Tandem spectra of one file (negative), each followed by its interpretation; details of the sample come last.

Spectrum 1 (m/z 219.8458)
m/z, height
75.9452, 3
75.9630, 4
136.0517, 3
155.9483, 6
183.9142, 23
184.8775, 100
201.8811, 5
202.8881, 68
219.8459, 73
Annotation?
Reads as inorganic or metal-containing ion. It comes off at 66 s. CE 53.

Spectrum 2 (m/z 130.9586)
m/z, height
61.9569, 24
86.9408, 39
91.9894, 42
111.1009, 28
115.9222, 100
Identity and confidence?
Reads as inorganic or metal-containing ion. It comes off at 73 s. CE 53.

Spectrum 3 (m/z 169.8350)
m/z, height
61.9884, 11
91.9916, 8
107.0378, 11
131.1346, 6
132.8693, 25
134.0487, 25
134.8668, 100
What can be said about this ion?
Reads as inorganic or metal-containing ion. This scan alone may not settle the call. It comes off at 70 s. CE 53.

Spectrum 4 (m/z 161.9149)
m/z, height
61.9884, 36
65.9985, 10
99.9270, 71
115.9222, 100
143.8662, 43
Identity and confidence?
Reads as inorganic or metal-containing ion. It comes off at 73 s. CE 53.

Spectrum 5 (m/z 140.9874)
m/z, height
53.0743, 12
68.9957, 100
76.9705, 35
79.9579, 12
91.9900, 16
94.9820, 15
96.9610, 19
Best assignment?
Neutral losses: CH2O2 to 94.9820, CH2O2 + H2O to 76.9705. It comes off at 69 s. CE 53.

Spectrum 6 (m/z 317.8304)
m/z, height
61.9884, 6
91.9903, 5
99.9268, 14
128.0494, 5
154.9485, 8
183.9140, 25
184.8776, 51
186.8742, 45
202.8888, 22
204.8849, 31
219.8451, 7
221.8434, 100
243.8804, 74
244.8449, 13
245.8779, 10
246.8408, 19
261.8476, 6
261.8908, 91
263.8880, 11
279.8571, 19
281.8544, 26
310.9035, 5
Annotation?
Reads as inorganic or metal-containing ion. It comes off at 66 s. CE 53.

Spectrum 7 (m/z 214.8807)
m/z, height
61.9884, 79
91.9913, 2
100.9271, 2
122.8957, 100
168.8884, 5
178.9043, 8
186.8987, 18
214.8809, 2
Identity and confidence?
Reads as inorganic or metal-containing ion. It comes off at 69 s. CE 53.

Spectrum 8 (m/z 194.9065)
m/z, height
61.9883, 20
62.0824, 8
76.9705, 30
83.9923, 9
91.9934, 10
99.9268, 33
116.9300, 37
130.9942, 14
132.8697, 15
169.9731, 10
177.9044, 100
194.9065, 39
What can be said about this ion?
Reads as inorganic or metal-containing ion. It comes off at 70 s. CE 53.

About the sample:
Instrument: Thermo Q Exactive Orbitrap
Study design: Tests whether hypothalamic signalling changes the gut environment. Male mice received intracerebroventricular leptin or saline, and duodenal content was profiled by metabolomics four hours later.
Sample metadata: run type: blank
Dataset: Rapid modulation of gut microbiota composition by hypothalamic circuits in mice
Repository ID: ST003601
